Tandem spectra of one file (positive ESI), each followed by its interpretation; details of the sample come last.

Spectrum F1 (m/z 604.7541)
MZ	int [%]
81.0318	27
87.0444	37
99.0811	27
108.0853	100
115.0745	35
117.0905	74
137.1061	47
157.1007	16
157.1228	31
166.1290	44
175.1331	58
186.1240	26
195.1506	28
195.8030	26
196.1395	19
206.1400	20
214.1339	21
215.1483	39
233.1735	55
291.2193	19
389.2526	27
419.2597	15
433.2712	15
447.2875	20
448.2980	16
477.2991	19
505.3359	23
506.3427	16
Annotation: Small ions: 157.1228 C9H17O2+, 157.1007 C12H13+, 87.0444 C4H7O2+. tR 523 s.

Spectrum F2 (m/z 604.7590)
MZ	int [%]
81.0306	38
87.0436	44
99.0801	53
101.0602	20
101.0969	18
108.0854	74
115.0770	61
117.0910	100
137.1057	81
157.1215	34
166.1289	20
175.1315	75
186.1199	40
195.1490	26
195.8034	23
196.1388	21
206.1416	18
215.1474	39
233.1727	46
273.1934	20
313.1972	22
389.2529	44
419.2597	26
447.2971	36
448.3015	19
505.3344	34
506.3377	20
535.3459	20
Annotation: Small ions: 117.0910 C6H13O2+, 101.0602 C5H9O2+, 99.0801 C6H11O+, 87.0436 C4H7O2+. tR 521 s.

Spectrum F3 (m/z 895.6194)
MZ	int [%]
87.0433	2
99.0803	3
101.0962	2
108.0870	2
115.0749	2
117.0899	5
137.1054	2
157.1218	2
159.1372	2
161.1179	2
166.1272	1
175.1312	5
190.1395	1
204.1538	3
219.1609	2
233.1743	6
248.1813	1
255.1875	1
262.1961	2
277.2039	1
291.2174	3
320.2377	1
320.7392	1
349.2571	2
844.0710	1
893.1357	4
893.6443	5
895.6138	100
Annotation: Small ions: 157.1218 C9H17O2+, 101.0962 C6H13O+, 99.0803 C6H11O+, 87.0433 C4H7O2+. tR 524 s.

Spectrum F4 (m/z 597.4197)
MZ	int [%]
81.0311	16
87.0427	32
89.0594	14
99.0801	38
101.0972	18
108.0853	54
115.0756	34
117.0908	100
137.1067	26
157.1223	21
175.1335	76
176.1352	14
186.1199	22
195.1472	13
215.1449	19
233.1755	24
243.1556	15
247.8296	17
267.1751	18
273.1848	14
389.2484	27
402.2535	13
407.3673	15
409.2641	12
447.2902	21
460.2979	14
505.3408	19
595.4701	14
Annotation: Small ions: 157.1223 C9H17O2+, 137.1067 C8H13N2+, 117.0908 C6H13O2+, 115.0756 C6H11O2+, 99.0801 C6H11O+, 89.0594 C4H9O2+. tR 524 s.

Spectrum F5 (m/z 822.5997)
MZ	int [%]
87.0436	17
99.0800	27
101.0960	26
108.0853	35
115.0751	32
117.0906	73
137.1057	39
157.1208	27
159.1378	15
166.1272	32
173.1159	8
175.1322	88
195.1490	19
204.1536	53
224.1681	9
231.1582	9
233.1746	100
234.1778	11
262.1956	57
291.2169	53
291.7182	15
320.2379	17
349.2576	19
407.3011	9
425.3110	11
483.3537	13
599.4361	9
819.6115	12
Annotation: Best ion formula, uncertain: C47H85NO8P+. tR 519 s.
Assigned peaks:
  320.2379 C23H30N+
  291.2169 C15H31O5+
  233.1746 C12H25O4+
  231.1582 C12H23O4+
  175.1322 C9H19O3+
  159.1378 C9H19O2+
  117.0906 C6H13O2+
  115.0751 C6H11O2+
  101.0960 C6H13O+
  99.0800 C6H11O+
  87.0436 C4H7O2+

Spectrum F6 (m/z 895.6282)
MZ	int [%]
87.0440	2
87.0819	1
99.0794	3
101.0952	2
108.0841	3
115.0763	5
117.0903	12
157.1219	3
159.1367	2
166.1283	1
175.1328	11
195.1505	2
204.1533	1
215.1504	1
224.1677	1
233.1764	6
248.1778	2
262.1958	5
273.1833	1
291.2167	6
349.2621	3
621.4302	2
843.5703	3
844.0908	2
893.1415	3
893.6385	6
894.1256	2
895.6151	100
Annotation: Small ions: 157.1219 C9H17O2+, 87.0440 C4H7O2+. tR 522 s.

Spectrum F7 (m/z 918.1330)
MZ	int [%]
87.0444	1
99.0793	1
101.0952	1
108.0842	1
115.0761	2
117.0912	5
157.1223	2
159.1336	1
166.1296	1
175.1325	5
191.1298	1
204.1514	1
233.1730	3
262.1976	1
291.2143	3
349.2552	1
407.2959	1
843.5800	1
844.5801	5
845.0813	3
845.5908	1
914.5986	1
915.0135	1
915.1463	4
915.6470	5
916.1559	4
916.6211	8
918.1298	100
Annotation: Small ions: 157.1223 C9H17O2+, 117.0912 C6H13O2+, 87.0444 C4H7O2+. tR 521 s.

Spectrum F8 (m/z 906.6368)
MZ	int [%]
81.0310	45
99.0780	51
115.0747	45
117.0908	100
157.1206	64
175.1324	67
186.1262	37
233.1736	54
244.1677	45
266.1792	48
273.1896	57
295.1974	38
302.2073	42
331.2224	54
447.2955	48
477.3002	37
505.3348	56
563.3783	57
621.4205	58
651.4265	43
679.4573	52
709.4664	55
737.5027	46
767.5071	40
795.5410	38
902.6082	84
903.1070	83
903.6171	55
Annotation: Small ions: 117.0908 C6H13O2+. tR 521 s.

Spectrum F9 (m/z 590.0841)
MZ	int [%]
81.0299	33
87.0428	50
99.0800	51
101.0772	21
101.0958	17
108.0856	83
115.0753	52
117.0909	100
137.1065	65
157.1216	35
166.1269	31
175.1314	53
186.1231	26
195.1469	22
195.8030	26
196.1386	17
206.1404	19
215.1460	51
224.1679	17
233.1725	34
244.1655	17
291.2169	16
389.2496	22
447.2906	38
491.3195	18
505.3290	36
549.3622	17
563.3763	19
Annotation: Small ions: 137.1065 C8H13N2+, 117.0909 C6H13O2+, 115.0753 C6H11O2+, 101.0958 C6H13O+. tR 525 s.

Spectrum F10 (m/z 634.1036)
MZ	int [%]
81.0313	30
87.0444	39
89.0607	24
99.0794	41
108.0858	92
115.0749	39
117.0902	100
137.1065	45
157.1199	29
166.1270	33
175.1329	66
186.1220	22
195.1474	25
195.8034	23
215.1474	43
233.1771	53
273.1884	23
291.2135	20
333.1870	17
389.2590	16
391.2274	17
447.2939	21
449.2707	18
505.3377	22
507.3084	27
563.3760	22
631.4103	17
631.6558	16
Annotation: Small ions: 137.1065 C8H13N2+, 87.0444 C4H7O2+. tR 519 s.

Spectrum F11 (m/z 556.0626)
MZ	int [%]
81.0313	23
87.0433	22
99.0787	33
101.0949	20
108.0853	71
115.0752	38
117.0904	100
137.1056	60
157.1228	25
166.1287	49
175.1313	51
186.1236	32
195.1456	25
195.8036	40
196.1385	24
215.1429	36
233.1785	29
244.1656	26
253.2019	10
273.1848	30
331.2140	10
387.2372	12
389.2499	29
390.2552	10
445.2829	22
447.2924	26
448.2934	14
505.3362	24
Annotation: Small ions: 115.0752 C6H11O2+, 87.0433 C4H7O2+. tR 519 s.

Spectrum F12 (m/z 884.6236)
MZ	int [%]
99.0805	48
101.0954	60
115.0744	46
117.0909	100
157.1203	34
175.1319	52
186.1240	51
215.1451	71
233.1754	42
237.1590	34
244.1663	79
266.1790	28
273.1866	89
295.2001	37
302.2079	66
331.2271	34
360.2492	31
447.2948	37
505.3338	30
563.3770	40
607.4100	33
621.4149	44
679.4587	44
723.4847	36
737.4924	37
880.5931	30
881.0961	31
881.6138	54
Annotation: Small ions: 117.0909 C6H13O2+, 99.0805 C6H11O+. tR 525 s.

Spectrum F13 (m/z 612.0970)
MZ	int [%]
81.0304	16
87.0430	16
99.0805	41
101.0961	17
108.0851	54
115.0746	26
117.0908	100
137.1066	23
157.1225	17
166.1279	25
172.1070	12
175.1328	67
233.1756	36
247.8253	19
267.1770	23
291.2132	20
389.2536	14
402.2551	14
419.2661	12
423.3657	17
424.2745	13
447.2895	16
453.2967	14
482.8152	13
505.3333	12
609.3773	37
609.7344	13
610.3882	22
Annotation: Small ions: 172.1070 C7H14N3O2+, 157.1225 C9H17O2+, 137.1066 C8H13N2+, 117.0908 C6H13O2+, 101.0961 C6H13O+, 99.0805 C6H11O+. tR 520 s.

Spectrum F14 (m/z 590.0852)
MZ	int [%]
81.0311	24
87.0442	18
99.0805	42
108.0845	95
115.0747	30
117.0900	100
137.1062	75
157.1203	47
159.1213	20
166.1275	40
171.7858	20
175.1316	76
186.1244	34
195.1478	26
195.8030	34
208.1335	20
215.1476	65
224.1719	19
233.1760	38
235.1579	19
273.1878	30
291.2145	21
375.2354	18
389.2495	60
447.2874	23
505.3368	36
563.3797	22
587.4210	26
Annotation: Small ions: 99.0805 C6H11O+, 87.0442 C4H7O2+. tR 525 s.

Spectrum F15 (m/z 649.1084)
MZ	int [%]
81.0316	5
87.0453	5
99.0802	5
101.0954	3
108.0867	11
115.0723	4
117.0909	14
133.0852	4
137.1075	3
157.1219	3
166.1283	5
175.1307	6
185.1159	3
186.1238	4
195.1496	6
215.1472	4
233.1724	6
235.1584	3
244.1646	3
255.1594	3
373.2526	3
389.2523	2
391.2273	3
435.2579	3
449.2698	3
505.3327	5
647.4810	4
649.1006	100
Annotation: Small ions: 157.1219 C9H17O2+, 137.1075 C8H13N2+, 117.0909 C6H13O2+, 99.0802 C6H11O+. tR 517 s.

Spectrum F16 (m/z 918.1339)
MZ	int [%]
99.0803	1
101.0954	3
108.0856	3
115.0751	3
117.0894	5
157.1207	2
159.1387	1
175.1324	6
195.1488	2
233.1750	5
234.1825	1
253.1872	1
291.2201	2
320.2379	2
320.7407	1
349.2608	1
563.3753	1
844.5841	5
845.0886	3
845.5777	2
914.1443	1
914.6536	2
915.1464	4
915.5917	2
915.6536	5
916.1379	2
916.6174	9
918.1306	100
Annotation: Small ions: 115.0751 C6H11O2+, 99.0803 C6H11O+. tR 520 s.

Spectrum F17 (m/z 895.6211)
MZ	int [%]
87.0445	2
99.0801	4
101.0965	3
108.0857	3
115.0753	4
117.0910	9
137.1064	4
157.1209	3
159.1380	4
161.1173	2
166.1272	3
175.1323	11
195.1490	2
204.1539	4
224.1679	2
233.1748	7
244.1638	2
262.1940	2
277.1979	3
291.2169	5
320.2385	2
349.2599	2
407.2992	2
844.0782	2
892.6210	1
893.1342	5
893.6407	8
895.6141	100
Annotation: Small ions: 161.1173 C8H17O3+, 159.1380 C9H19O2+, 137.1064 C8H13N2+, 117.0910 C6H13O2+, 115.0753 C6H11O2+, 101.0965 C6H13O+, 99.0801 C6H11O+, 87.0445 C4H7O2+. tR 523 s.

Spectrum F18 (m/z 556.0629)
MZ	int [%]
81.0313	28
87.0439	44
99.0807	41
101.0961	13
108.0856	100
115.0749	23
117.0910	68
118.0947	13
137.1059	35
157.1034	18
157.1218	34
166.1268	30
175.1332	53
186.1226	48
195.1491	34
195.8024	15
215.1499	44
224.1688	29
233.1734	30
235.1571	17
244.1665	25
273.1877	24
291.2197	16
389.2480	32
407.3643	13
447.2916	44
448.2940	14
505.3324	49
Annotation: Small ions: 117.0910 C6H13O2+, 101.0961 C6H13O+, 99.0807 C6H11O+, 87.0439 C4H7O2+. tR 519 s.

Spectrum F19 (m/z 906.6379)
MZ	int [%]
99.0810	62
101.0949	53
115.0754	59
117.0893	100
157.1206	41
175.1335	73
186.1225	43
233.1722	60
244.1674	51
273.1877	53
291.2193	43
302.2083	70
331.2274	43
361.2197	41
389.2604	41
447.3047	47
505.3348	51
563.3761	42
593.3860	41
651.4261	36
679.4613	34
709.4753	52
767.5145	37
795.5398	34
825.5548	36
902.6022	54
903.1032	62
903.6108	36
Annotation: Small ions: 115.0754 C6H11O2+, 99.0810 C6H11O+. tR 524 s.
